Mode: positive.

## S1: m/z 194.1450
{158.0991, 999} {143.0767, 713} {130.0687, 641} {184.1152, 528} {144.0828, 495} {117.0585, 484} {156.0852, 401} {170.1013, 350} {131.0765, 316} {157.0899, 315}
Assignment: No confident match or formula. It comes off at 8.8 min.

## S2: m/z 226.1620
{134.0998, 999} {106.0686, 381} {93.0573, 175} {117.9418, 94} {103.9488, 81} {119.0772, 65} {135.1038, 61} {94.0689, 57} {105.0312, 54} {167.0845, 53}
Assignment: Tentative composition C16H20N+. This spectrum alone may not be enough to confirm it. Much of the strong signal is not assigned to this ion. It comes off at 7.4 min.

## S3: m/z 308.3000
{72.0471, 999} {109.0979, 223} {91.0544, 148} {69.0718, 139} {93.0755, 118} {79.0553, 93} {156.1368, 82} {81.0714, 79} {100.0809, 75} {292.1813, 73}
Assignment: By mass alone: 91.0544 C7H7+, 79.0553 C6H7+. It comes off at 10.4 min.

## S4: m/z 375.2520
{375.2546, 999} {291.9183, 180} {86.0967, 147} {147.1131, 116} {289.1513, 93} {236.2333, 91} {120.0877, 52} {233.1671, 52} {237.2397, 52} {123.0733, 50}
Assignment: By mass alone: 147.1131 C6H15N2O2+, 86.0967 C5H12N+. Commonly read as 86.0967 (leucine or isoleucine immonium), though other structures fit. It comes off at 6.9 min.

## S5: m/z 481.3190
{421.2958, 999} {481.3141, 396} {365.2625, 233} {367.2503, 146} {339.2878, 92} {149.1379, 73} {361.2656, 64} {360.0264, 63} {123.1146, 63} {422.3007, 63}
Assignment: [M+Na]+ of C25H46O7; a weak lead is CCCCCCCCCCCCCCCC(CC(=O)OC(CO)COC(C)=O)OC(C)=O or something close to it. This scan alone may not settle the call. Estimated probability 0.50. It comes off at 9.9 min.
Structure candidates for C25H46O7 [M+Na]+, most likely first: CCCCCCCCCCCCCCCC(CC(=O)OC(CO)COC(C)=O)OC(C)=O: 15%; not listed: 85%
Peaks: 481.3141 = C25H46NaO7+ (precursor); 421.2958 = C23H42NaO5+; 367.2503 = C21H35O5+; 339.2878 = C19H40NaO3+

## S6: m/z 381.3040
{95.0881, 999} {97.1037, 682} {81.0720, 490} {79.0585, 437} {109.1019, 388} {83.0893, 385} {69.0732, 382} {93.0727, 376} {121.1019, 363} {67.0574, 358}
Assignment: Ion C23H41O4+, likely [M+H]+ of C23H40O4; structure open. Much of the strong signal is not assigned to this ion. It comes off at 9.8 min.

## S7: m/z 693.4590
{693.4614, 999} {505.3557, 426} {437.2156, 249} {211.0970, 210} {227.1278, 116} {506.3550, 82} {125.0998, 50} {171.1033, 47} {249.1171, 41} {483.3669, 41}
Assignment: Tentative composition C37H66NaO10+. It comes off at 12.4 min.
Peaks: 693.4614 = C37H66NaO10+ (precursor); 483.3669 = C26H52NaO6+; 437.2156 = C21H34NaO8+; 227.1278 = C10H20NaO4+; 211.0970 = C11H15O4+; 171.1033 = C9H15O3+

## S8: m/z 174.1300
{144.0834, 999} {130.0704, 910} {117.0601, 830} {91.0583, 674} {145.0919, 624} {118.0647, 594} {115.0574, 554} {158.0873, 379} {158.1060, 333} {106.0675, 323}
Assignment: Losses from the precursor: C5H8 to 106.0675. It comes off at 9.1 min.

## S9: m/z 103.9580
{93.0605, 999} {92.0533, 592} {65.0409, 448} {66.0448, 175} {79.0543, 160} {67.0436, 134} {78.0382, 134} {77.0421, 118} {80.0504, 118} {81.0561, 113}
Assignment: Unassigned. It comes off at 15.5 min.

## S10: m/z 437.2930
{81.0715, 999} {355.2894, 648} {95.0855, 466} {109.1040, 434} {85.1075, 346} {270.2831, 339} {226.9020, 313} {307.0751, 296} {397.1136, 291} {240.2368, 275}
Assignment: Tentative composition C25H41O6+. It comes off at 12.6 min.

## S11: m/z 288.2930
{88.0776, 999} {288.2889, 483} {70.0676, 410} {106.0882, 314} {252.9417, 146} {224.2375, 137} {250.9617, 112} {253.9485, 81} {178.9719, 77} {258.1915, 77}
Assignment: Tentative composition C17H38NO2+. Much of the strong signal is not assigned to this ion. It comes off at 10.6 min.

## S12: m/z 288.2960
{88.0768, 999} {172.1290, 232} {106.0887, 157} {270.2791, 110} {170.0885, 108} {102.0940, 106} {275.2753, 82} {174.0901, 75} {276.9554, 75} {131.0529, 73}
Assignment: By mass alone: 88.0768 C4H10NO+. It comes off at 8.7 min.

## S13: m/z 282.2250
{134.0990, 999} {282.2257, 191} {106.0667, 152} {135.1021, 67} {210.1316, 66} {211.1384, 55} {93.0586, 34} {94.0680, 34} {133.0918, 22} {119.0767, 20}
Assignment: Tentative composition C20H28N+. This scan alone may not settle the call. Much of the strong signal is not assigned to this ion. It comes off at 10.5 min.

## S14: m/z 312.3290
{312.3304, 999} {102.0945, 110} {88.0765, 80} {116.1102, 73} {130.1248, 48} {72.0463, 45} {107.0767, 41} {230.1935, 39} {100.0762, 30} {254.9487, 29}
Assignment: By mass alone: 88.0765 C4H10NO+. It comes off at 13.3 min.

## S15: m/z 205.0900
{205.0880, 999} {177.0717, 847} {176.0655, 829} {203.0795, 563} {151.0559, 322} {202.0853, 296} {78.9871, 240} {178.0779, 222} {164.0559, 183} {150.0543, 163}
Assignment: By mass alone: 151.0559 C12H7+. It comes off at 5.8 min.

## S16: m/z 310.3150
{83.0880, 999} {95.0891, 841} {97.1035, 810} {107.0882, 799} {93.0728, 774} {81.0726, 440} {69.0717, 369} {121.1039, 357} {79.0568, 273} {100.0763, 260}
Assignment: By mass alone: 100.0763 C5H10NO+. It comes off at 11.3 min.

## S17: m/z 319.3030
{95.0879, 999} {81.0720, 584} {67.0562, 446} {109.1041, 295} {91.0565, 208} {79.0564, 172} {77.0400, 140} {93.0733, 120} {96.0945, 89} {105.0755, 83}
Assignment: Tentative composition C22H39O+. Much of the strong signal is not assigned to this ion. It comes off at 11.7 min.

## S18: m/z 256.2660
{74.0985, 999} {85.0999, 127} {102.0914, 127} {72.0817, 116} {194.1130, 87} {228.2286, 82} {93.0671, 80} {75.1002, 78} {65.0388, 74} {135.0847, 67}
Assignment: By mass alone: 72.0817 C4H10N+. It comes off at 8.8 min.

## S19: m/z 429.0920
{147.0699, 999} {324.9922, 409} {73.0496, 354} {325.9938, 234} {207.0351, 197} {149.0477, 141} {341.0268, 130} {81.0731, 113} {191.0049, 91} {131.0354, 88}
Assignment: Reads as siloxane background ion. Estimated probability 0.95. It comes off at 16.2 min.

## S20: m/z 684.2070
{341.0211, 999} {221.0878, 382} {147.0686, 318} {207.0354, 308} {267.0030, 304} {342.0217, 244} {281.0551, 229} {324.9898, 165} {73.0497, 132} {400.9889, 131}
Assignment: Reads as siloxane background ion. Estimated probability 0.95. It comes off at 16.1 min.

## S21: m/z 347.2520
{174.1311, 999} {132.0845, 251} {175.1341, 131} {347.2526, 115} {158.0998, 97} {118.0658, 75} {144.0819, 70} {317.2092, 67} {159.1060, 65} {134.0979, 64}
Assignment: Possibly a dimer of the ion at 174.1311. By mass alone: 144.0819 C10H10N+, 134.0979 C9H12N+, 118.0658 C8H8N+. It comes off at 7.3 min.

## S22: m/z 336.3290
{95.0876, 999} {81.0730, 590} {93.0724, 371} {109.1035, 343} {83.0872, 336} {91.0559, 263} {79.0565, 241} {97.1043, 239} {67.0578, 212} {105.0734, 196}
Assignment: Unassigned. It comes off at 11.7 min.

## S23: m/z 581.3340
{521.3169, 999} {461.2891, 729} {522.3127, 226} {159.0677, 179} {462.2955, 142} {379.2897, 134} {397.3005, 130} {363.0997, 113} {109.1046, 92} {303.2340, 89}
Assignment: Tentative composition C29H50NaO10+. Estimated probability 0.60. It comes off at 10.2 min.
Peaks: 521.3169 = C29H45O8+; 461.2891 = C25H42NaO6+; 303.2340 = C20H31O2+

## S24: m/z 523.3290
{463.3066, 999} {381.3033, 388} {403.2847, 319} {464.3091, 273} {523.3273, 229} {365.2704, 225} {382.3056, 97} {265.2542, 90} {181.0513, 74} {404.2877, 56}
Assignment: Ion C27H48NaO8+, likely [M+Na]+ of C27H48O8; structure open. Estimated probability 0.97. It comes off at 11.5 min.
Structure candidates for C27H48O8 [M+Na]+, most likely first: 2,3-diacetyloxypropyl 12-acetyloxyoctadecanoate, CCCCCCC(CCCCCCCCCCC(=O)OCC(COC(C)=O)OC(C)=O)OC(C)=O: 30%; 1,3-diacetyloxypropan-2-yl 12-acetyloxyoctadecanoate, CCCCCCC(CCCCCCCCCCC(=O)OC(COC(C)=O)COC(C)=O)OC(C)=O: 13%; CCCCCCCC(CCCCCCCCCC(=O)OCC(COC(C)=O)OC(C)=O)OC(C)=O: 10%; 2,3-diacetyloxypropyl 10-acetyloxyoctadecanoate, CCCCCCCCC(CCCCCCCCC(=O)OCC(COC(C)=O)OC(C)=O)OC(C)=O: 5%; 2,3-diacetyloxypropyl 3-acetyloxyoctadecanoate, CCCCCCCCCCCCCCCC(CC(=O)OCC(COC(C)=O)OC(C)=O)OC(C)=O: 4%; not listed: 38%
Peaks: 523.3273 = C27H48NaO8+ (precursor); 463.3066 = C25H44NaO6+; 403.2847 = C23H40NaO4+; 381.3033 = C23H41O4+; 265.2542 = C18H33O+; 181.0513 = C9H9O4+

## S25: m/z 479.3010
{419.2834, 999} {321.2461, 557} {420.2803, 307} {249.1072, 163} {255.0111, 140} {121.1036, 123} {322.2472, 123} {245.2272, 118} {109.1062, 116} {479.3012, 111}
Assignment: Tentative composition C25H44NaO7+. Estimated probability 0.52. It comes off at 9.8 min.
Peaks: 479.3012 = C25H44NaO7+ (precursor); 419.2834 = C25H39O5+; 321.2461 = C20H33O3+; 245.2272 = C18H29+

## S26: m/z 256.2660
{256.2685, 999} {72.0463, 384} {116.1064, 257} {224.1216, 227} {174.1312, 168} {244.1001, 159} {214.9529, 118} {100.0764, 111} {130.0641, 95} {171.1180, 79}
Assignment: By mass alone: 100.0764 C5H10NO+. It comes off at 9.3 min.

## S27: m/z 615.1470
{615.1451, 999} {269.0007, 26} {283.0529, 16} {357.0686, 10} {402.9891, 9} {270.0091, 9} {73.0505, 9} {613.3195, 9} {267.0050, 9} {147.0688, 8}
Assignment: Formula candidates: C26H28N2NaO14+ 0.12. It comes off at 13.4 min.

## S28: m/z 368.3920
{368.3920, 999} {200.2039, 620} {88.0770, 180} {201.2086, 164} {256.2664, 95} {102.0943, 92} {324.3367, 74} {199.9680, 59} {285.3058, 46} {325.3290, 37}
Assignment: Tentative composition C24H50NO+. It comes off at 14.1 min.

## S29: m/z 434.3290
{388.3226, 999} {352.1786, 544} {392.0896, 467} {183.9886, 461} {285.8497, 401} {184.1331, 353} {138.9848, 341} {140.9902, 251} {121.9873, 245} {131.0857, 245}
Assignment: Tentative composition C26H44NO4+. Much of the strong signal is not assigned to this ion. It comes off at 12.0 min.

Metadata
Instrument: Xevo G2 Q-Tof
Preparation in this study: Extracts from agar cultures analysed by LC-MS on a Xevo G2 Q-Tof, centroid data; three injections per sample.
Run type: medium control
Medium: LB
Dataset: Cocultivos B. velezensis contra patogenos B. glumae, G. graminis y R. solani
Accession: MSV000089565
